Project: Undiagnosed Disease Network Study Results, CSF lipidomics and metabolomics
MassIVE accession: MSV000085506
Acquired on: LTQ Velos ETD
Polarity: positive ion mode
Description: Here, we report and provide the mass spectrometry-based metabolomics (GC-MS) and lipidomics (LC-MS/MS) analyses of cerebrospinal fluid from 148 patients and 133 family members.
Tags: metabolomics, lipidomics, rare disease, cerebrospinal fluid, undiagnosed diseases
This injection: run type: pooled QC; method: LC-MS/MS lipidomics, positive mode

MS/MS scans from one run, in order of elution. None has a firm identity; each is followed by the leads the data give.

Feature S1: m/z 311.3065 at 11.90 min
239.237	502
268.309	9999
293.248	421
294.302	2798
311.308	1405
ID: Ion formula C19H39N2O+; adduct and structure open. A better scan would help confirm this. Some main peaks are unassigned, so the spectrum may be mixed.

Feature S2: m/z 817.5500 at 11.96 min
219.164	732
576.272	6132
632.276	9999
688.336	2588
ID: Ion formula probably C48H73N4O7+. A better scan would help confirm this. Some main peaks are unassigned, so the spectrum may be mixed.

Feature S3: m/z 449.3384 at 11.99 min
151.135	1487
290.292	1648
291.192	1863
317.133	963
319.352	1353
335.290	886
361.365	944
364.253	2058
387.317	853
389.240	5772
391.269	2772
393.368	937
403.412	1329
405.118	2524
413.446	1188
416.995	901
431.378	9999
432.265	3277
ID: Ion formula probably C26H45N2O4+. A better scan would help confirm this.

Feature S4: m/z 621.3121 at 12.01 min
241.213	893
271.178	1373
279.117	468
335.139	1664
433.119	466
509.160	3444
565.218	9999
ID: Ion formula C33H51O7P2+; adduct and structure open. A better scan would help confirm this. Some main peaks are unassigned, so the spectrum may be mixed.

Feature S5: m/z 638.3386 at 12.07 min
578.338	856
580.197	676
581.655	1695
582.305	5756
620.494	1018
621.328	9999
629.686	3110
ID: Ion formula probably C33H54NO7P2+. Another ion of the same compound would help confirm this. Some main peaks are unassigned, so the spectrum may be mixed.

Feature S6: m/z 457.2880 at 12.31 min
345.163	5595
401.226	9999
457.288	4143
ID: C28H42O3P+; most likely C28H41O3P as [M+H]+. No structure assigned.
Annotated peaks: 457.288 C28H42O3P+ precursor | 401.226 C24H34O3P+ loss of C4H8 | 345.163 C20H26O3P+
Ranked candidates for C28H41O3P [M+H]+: CC(C)(C)c1cc(C(C)(C)C)c2op(O)oc3c(C(C)(C)C)cc(C(C)(C)C)cc3c2c1 (0.27) | other (0.73)

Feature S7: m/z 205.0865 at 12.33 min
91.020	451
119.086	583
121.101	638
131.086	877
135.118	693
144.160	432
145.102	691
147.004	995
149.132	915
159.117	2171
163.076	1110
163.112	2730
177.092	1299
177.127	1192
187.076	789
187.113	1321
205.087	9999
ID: Ion formula probably C12H13O3+. A better scan would help confirm this.

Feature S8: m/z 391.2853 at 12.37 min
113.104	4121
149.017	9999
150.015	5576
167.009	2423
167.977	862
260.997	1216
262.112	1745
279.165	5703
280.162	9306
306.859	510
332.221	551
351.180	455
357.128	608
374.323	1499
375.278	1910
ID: Ion formula probably C24H39O4+. Some main peaks are unassigned, so the spectrum may be mixed.

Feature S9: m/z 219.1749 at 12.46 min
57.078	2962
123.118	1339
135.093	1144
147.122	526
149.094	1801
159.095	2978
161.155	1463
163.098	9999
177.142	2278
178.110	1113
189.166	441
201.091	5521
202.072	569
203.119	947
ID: Ion formula probably C15H23O+. A better scan would help confirm this.

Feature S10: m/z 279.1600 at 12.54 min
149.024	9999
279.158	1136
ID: [M+H]+ of C16H22O4; a weak lead is Dibutyl phthalate, CCCCOC(=O)c1ccccc1C(=O)OCCCC or something close to it. Class: Benzene and substituted derivatives.
Annotated peaks: 279.158 C16H23O4+ precursor | 149.024 C8H5O3+
Ranked candidates for C16H22O4 [M+H]+: Dibutyl phthalate, CCCCOC(=O)c1ccccc1C(=O)OCCCC (0.51) | Diisobutyl phthalate, CC(C)COC(=O)c1ccccc1C(=O)OCC(C)C (0.07) | MEHP, CCCCC(CC)COC(=O)c1ccccc1C(=O)O (0.05) | other (0.37)

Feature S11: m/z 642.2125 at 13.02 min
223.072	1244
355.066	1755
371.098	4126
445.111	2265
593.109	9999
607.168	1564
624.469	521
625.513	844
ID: Reads as siloxane background ion. A better scan would help confirm this.

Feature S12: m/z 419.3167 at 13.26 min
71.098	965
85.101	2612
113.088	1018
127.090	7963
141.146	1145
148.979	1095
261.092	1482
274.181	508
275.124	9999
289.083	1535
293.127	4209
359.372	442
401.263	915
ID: Ion formula probably C26H43O4+. A better scan would help confirm this. Some main peaks are unassigned, so the spectrum may be mixed.

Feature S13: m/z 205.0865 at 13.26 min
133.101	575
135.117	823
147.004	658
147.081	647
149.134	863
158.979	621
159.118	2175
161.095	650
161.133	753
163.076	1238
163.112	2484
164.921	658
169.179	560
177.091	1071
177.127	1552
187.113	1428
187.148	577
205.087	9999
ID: Ion formula probably C12H13O3+. A better scan would help confirm this.

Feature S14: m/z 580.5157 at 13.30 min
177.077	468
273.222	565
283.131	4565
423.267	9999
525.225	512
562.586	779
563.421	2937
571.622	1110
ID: Ion formula probably C32H70NO7+. A better scan would help confirm this. Some main peaks are unassigned, so the spectrum may be mixed.

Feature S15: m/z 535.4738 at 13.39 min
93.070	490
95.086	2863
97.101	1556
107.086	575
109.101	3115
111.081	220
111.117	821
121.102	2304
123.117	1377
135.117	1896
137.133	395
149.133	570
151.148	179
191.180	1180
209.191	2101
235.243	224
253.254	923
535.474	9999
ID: Ion formula probably C34H63O4+.
Annotated peaks: 535.474 C34H63O4+ precursor | 253.254 C17H33O+ | 235.243 C17H31+ | 209.191 C14H25O+ | 191.180 C14H23+ | 151.148 C11H19+ | 149.133 C11H17+ | 137.133 C10H17+ | 135.117 C10H15+ | 123.117 C9H15+ | 121.102 C9H13+ | 111.117 C8H15+ | 111.081 C7H11O+ | 109.101 C8H13+ | 107.086 C8H11+ | 97.101 C7H13+ | 95.086 C7H11+ | 93.070 C7H9+
